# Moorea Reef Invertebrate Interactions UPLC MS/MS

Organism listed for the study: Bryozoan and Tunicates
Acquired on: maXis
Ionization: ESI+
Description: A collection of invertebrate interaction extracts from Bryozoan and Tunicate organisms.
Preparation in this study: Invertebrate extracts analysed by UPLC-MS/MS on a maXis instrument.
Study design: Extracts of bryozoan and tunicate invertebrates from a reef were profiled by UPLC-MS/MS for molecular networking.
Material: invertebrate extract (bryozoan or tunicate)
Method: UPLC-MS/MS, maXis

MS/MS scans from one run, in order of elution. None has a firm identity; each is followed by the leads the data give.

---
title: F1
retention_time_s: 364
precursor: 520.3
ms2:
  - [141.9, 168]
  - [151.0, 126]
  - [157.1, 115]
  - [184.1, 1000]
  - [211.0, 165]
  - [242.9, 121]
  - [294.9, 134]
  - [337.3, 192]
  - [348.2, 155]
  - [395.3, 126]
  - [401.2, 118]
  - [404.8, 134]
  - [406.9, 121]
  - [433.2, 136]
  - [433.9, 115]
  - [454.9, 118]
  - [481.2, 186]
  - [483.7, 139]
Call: Ion formula C26H51NO7P+; adduct and structure open. A better scan would help confirm this.

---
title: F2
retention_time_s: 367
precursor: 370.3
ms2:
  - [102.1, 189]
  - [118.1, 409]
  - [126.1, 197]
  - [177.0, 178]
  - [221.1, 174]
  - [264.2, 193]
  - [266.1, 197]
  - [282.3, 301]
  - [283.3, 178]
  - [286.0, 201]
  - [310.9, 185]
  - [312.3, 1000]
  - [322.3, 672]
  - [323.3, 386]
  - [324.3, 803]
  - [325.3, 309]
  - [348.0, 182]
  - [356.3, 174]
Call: Best ion formula, uncertain: C22H44NO3+.

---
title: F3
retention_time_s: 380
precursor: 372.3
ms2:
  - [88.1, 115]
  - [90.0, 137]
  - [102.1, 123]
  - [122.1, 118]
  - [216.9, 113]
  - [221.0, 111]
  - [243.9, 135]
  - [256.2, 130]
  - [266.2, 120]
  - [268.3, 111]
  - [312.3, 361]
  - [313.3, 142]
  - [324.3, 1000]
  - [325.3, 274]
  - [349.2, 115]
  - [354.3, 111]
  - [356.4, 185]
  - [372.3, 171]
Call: Best ion formula, uncertain: C22H46NO3+. A better scan would help confirm this.

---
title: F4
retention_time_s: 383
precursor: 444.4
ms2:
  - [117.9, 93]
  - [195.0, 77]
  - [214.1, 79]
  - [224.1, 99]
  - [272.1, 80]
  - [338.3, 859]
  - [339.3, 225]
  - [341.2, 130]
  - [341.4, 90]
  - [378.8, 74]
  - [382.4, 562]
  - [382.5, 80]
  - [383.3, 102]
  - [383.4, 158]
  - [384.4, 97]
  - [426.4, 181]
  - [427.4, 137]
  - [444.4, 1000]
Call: Best ion formula, uncertain: C26H54NO4+.

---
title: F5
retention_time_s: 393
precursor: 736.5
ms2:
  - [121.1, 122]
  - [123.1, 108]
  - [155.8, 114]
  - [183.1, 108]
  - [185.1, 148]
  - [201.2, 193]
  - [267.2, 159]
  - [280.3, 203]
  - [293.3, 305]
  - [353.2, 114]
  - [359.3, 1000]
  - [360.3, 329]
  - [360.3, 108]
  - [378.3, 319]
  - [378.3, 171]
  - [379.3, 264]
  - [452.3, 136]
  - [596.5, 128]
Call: Best ion formula, uncertain: C42H75NO7P+. A better scan would help confirm this.

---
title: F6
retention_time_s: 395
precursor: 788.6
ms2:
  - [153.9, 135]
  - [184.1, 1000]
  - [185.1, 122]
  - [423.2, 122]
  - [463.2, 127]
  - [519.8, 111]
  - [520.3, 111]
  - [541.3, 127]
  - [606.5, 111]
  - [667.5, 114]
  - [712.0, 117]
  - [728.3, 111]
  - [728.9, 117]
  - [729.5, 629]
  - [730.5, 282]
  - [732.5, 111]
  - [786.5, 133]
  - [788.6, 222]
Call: Best ion formula, uncertain: C44H80NNaO7P+. Another ion of the same compound would help confirm this.

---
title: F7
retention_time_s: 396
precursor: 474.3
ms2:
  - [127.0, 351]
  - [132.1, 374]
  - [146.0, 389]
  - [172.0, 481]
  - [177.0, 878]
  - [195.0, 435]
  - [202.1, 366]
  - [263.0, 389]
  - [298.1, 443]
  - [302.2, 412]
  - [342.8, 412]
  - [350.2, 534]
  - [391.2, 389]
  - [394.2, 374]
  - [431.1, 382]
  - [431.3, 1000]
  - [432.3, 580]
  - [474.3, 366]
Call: Best ion formula, uncertain: C22H46NNaO6P+. A better scan would help confirm this.

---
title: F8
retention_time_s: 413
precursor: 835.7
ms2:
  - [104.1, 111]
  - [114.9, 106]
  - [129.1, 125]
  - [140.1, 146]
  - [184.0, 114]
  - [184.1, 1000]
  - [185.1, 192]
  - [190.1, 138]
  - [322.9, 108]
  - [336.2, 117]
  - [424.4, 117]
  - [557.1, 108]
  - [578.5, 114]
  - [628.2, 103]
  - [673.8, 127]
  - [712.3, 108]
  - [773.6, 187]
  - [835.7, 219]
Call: Best ion formula, uncertain: C46H96N2O8P+.

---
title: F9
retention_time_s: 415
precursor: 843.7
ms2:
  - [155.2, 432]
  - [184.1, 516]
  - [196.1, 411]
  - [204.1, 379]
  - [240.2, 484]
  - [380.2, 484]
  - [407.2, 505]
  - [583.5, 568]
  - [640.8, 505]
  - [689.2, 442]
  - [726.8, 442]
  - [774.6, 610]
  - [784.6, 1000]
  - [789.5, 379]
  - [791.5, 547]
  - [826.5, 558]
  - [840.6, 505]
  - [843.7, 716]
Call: Best ion formula, uncertain: C45H93N2NaO8P+. Another ion of the same compound would help confirm this.

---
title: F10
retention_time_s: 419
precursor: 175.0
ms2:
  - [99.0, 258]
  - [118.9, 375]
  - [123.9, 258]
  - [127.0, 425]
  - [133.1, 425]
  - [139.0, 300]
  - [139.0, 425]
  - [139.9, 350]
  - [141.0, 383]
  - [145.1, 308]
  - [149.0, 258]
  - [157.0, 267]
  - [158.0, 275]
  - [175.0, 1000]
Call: Likely inorganic or metal-containing ion.

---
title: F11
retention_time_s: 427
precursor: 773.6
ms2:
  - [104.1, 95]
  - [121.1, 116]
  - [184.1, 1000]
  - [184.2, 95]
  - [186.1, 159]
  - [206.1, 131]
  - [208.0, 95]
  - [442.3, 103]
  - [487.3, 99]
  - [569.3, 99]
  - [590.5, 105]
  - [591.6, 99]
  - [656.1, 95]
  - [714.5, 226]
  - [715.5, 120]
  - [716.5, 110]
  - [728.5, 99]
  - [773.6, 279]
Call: Likely the lipid PC 34:3 (C42H78NO8P, [M+NH4]+).

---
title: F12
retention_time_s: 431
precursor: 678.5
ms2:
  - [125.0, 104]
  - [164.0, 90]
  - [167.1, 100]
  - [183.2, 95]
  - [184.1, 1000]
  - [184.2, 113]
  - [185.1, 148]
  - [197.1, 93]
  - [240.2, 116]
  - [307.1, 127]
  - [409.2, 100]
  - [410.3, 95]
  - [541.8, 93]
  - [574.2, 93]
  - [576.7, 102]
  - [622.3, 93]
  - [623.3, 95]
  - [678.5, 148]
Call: Likely the lipid PC 28:0 (C36H72NO8P, [M+H]+).

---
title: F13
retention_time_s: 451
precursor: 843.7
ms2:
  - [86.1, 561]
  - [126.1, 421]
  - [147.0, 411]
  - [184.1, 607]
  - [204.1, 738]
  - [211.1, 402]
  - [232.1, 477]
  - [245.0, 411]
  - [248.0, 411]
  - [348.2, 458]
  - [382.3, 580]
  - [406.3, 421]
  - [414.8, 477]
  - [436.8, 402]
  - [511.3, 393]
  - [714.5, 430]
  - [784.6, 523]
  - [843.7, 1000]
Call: Best ion formula, uncertain: C47H92N2O8P+.

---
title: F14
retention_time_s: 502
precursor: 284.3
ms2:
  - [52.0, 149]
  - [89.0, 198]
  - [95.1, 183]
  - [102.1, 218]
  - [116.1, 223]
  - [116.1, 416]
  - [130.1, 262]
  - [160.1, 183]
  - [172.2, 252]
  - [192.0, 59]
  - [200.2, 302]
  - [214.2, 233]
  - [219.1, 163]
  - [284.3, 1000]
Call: Best ion formula, uncertain: C18H38NO+.

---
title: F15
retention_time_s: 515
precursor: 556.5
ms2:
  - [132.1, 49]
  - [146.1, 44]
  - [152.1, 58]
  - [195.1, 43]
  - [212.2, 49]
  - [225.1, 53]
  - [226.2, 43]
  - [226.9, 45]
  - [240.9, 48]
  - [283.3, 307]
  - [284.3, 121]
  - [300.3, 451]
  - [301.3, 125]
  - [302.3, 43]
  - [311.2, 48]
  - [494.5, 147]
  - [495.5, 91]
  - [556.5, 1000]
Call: Best ion formula, uncertain: C34H70NO4+. A better scan would help confirm this.

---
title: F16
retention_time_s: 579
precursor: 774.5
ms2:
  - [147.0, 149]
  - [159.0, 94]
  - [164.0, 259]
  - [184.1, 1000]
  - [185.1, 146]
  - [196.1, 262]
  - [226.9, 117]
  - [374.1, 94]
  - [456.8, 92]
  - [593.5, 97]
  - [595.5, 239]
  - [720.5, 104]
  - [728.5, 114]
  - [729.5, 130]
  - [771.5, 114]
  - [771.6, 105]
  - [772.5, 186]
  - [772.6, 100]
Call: Best ion formula, uncertain: C45H77NO7P+.

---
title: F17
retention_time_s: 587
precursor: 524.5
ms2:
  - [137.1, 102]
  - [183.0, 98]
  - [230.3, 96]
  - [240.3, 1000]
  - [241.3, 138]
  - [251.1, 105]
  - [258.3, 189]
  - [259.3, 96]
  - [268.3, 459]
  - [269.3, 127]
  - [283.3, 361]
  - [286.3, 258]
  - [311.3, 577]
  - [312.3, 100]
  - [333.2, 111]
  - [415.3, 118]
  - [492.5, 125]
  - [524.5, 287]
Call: Best ion formula, uncertain: C34H70NO2+.

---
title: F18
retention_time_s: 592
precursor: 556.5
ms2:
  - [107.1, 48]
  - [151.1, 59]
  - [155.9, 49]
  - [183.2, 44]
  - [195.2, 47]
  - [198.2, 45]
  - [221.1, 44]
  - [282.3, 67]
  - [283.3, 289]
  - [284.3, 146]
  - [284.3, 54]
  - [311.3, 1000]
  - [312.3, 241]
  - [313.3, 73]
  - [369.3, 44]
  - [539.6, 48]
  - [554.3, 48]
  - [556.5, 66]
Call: Best ion formula, uncertain: C34H70NO4+.

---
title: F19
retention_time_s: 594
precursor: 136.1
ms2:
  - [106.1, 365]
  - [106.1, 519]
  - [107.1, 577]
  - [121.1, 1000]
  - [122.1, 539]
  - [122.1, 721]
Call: Ion formula C9H14N+; adduct and structure open.

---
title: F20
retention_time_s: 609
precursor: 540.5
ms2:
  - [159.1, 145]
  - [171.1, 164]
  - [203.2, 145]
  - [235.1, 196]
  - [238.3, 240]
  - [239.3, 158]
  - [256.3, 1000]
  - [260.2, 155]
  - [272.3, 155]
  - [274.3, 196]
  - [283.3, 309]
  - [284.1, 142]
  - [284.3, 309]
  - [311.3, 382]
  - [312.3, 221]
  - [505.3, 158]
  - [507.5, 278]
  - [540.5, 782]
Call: Best ion formula, uncertain: C34H70NO3+. A better scan would help confirm this.

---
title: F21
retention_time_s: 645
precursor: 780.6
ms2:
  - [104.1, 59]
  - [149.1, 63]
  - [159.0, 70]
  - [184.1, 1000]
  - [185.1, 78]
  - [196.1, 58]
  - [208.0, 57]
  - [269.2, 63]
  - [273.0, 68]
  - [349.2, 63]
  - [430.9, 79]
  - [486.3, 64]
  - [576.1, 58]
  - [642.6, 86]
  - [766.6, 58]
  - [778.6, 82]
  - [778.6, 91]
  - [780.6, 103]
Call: Best ion formula, uncertain: C45H83NO7P+.

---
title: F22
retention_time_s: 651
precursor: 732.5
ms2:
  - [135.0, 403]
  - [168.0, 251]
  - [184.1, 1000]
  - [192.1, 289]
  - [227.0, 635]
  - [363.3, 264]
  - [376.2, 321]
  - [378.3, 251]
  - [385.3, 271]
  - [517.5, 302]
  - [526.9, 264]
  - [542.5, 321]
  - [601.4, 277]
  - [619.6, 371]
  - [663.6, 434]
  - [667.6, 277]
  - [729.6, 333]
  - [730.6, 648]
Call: A weak lead: PC O-34:8, C42H70NO7P, [M+H]+.

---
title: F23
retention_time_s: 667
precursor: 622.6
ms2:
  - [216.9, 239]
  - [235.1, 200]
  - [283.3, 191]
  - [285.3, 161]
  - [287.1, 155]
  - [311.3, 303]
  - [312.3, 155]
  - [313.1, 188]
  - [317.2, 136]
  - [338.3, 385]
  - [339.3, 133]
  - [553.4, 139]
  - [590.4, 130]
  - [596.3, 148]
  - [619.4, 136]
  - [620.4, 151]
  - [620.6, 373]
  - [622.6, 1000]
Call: Best ion formula, uncertain: C40H80NO3+.

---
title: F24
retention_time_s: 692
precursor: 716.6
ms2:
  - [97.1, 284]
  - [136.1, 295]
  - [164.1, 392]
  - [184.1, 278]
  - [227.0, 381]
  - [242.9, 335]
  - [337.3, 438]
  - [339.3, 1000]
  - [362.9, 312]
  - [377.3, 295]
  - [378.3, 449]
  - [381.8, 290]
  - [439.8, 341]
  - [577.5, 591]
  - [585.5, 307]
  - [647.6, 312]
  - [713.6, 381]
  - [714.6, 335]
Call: Best ion formula, uncertain: C40H79NO7P+. Class: Glycerophospholipids.

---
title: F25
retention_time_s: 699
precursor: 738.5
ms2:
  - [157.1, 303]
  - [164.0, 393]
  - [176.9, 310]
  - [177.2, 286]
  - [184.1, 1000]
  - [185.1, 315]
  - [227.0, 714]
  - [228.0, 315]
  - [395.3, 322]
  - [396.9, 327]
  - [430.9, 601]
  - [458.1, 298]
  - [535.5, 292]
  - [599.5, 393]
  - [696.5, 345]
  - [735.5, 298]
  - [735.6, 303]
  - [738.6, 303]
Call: A weak lead: PC O-34:5, C42H76NO7P, [M+H]+.
